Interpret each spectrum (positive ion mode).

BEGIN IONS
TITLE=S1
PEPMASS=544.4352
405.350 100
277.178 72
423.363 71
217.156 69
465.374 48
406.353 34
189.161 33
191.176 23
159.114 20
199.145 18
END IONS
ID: Ion formula probably C34H58NO4+. A better scan would help confirm this. Some main peaks are unassigned, so the spectrum may be mixed. Eluted at 8.7 min.

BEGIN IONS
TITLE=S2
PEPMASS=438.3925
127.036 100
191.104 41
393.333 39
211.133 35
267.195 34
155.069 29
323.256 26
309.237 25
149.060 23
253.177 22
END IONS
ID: No annotation. Eluted at 8.8 min.

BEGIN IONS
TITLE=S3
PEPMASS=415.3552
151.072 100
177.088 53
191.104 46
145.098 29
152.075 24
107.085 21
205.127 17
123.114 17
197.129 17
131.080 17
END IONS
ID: Ion formula probably C28H47O2+. A better scan would help confirm this. Some main peaks are unassigned, so the spectrum may be mixed. Eluted at 8.9 min.

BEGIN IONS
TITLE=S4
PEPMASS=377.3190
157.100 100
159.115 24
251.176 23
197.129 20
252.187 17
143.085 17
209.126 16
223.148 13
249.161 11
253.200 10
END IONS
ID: Ion formula probably C28H41+. A better scan would help confirm this. Some main peaks are unassigned, so the spectrum may be mixed. Eluted at 8.9 min.

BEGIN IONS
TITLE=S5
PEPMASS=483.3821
483.383 100 C32H51O3+ precursor
387.288 97 C25H39O3+ (C7H12 lost)
189.160 54
219.174 30 C15H23O+
215.178 27 C16H23+
373.274 21 C24H37O3+
133.097 19
388.289 17
217.189 16
123.114 14
END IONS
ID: Ion formula probably C32H51O3+. Confidence 0.76. Eluted at 8.9 min.

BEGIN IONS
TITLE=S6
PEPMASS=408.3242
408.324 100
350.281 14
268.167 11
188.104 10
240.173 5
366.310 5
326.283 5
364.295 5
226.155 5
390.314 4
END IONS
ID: Formula candidates: C21H47NO4P+ (score 0.74, explains 53%). Assuming C21H47NO4P+: peaks explained: 390.314 C21H45NO3P+, 350.281 C18H41NO3P+, 268.167 C11H27NO4P+, 240.173 C10H27NO3P+, 226.155 C9H25NO3P+. Precursor loses H2O to 390.314. Eluted at 8.9 min.

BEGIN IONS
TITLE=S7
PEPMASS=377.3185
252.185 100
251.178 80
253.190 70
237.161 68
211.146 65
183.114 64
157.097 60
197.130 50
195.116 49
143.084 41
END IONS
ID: Ion formula probably C28H41+. A better scan would help confirm this. Some main peaks are unassigned, so the spectrum may be mixed. Eluted at 8.9 min.

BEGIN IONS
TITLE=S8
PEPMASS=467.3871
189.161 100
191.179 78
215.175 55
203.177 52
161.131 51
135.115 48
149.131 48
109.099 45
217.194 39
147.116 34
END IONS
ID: Ion formula C32H51O2+; adduct and structure open. A better scan would help confirm this. Some main peaks are unassigned, so the spectrum may be mixed. Eluted at 9.0 min.

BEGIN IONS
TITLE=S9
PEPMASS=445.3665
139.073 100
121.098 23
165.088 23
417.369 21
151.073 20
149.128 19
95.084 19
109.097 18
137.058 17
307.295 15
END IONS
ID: Ion formula C29H49O3+; adduct and structure open. A better scan would help confirm this. Eluted at 9.0 min.

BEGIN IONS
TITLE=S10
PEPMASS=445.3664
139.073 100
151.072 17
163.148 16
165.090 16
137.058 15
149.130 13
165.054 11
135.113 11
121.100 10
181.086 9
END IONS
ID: Ion formula probably C29H49O3+. A better scan would help confirm this. Some main peaks are unassigned, so the spectrum may be mixed. Eluted at 9.0 min.

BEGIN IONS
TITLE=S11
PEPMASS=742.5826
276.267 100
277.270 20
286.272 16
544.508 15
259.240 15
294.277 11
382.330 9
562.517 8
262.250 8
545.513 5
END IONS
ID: Ion formula probably C42H80NO9+. A better scan would help confirm this. Eluted at 9.0 min.

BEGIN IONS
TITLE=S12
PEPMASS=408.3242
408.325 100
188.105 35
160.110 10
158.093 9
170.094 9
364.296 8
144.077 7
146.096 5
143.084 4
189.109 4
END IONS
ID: Low-mass fragments fit 146.096 C10H12N+. Eluted at 9.1 min.

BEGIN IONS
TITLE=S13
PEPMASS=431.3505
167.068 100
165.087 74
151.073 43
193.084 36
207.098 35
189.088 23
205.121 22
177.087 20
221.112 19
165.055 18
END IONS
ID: Ion formula probably C28H47O3+. A better scan would help confirm this. Some main peaks are unassigned, so the spectrum may be mixed. Eluted at 9.2 min.

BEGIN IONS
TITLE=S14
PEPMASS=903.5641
593.275 100 C35H37N4O5+
533.254 51
903.563 41 C55H75N4O7+ precursor
592.267 33 C37H38NO6+
594.278 29
885.555 26 C55H73N4O6+ (H2O lost)
534.256 21
886.557 17 C55H74N4O6+•
595.280 8
887.560 5
END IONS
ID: Ion formula probably C55H75N4O7+. Confidence 0.63. Eluted at 9.2 min.

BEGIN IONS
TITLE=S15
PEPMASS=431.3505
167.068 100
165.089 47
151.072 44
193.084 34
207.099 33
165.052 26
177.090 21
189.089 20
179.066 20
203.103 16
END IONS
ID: Ion formula probably C28H47O3+. May be an in-source fragment. Some main peaks are unassigned, so the spectrum may be mixed. Eluted at 9.2 min.

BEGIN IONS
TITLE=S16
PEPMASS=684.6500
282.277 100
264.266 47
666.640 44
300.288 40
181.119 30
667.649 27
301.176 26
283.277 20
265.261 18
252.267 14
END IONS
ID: Ion formula C42H86NO5+; adduct and structure open. A better scan would help confirm this. Eluted at 9.3 min.

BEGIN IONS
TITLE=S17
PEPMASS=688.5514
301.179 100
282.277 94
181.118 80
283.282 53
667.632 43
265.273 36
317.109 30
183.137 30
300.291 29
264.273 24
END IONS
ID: Ion formula probably C42H74NO6+. A better scan would help confirm this. Some main peaks are unassigned, so the spectrum may be mixed. Eluted at 9.3 min.

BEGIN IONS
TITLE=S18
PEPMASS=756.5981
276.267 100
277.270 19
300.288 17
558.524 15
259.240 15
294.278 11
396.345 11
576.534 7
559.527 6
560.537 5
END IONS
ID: Ion formula C43H82NO9+; adduct and structure open. Another ion of the same compound would help confirm this. Eluted at 9.3 min.

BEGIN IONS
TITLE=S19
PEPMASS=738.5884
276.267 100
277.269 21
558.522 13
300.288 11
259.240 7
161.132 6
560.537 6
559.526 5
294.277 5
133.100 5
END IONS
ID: Ion formula C43H80NO8+; adduct and structure open. A better scan would help confirm this. Eluted at 9.3 min.

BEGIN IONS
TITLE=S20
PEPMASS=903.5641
593.275 100 C35H37N4O5+
903.563 56 C55H75N4O7+ precursor
533.254 50
594.281 28
885.549 28 C55H73N4O6+ (H2O lost)
592.267 25 C37H38NO6+
886.554 16
534.254 15
901.540 10
611.253 9
END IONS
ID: Ion formula probably C55H75N4O7+. Confidence 0.63. Eluted at 9.3 min.

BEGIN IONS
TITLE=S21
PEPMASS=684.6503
282.278 100 C18H36NO+
264.268 45 C18H34N+
666.639 36 C42H84NO4+ (H2O lost)
300.288 32 C18H38NO2+
667.644 18
265.252 18 C18H33O+
283.284 13
270.279 12 C17H36NO+
252.266 12
648.628 9 C42H82NO3+ (2 H2O lost)
END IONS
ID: Tentatively the lipid Cer 42:0;O4 (C42H85NO5, [M+H]+). Confidence 0.53. Eluted at 9.3 min.

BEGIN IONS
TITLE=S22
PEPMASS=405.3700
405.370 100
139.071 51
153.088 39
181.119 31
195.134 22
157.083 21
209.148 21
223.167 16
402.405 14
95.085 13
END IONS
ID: Not annotated. Eluted at 9.3 min.

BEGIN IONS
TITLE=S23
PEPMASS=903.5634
593.273 100 C35H37N4O5+
592.267 42 C37H38NO6+
903.567 40
594.276 35
533.252 31
901.562 24
885.541 19
883.537 16
886.557 14 C55H74N4O6+•
595.286 14
END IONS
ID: Ion formula probably C55H75N4O7+. Confidence 0.63. Eluted at 9.3 min.

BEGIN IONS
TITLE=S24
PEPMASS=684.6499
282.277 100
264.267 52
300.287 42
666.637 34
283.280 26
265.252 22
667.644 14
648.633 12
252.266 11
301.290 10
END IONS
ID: Ion formula C42H86NO5+; adduct and structure open. A better scan would help confirm this. Eluted at 9.4 min.

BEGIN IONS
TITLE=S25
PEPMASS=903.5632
593.277 100 C35H37N4O5+
903.564 85 C55H75N4O7+ precursor
594.278 58
533.252 54
592.269 53 C37H38NO6+
885.552 37 C55H73N4O6+ (H2O lost)
591.263 30 C37H37NO6+•
886.552 27
534.260 17 C30H36N3O6+
575.264 16 C35H35N4O4+
END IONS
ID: Ion formula probably C55H75N4O7+. Confidence 0.63. Eluted at 9.4 min.

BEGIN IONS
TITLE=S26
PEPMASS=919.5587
919.557 100 C55H75N4O8+ precursor
643.271 86
901.546 52 C55H73N4O7+ (H2O lost)
593.278 48 C35H37N4O5+
607.253 44 C35H35N4O6+
592.267 41
625.262 41 C35H37N4O7+
917.546 41
520.242 37 C29H34N3O6+
644.279 35 C41H40O7+•
END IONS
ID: Ion C55H75N4O8+, likely [M+H]+ of C55H74N4O8; structure open. A better scan would help confirm this. Confidence 0.72. Eluted at 9.5 min.

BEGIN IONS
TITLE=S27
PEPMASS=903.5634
593.276 100 C35H37N4O5+
903.566 97 C55H75N4O7+ precursor
533.257 59 C33H33N4O3+
592.263 54
594.275 50 C36H38N2O6+•
885.546 39
609.268 37 C35H37N4O6+
591.264 31 C37H37NO6+•
886.553 23
901.566 18
END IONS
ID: Ion C55H75N4O7+, likely [M+H]+ of C55H74N4O7; structure open. Class: Tetrapyrroles and derivatives. Confidence 0.87. Eluted at 9.5 min.

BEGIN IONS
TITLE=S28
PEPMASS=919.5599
593.275 100 C35H37N4O5+
916.601 75
520.248 68 C34H34NO4+
919.550 65 C55H75N4O8+ precursor
915.607 61
917.533 53
594.278 45
533.253 40
548.278 33
592.268 32 C37H38NO6+
END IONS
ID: Ion C55H75N4O8+, likely [M+H]+ of C55H74N4O8; structure open. A better scan would help confirm this. Confidence 0.71. Eluted at 9.5 min.

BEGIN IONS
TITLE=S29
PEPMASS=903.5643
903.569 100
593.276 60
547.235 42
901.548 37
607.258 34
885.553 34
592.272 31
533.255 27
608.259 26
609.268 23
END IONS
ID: Precursor loses H2O to 885.553. Eluted at 9.5 min.

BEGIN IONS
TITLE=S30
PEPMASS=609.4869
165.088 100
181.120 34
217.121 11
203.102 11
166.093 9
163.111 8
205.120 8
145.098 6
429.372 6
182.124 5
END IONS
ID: Ion formula C40H65O4+; adduct and structure open. A better scan would help confirm this. Some main peaks are unassigned, so the spectrum may be mixed. Eluted at 9.6 min.

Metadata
Organism: Atta texana
Acquired on: maXis
Material: fungus garden
Setting: fungus garden layer A
Extract: dichloromethane-methanol (2:1)
Method: C18 reversed phase LC, maXis Q-TOF, ESI positive
Title: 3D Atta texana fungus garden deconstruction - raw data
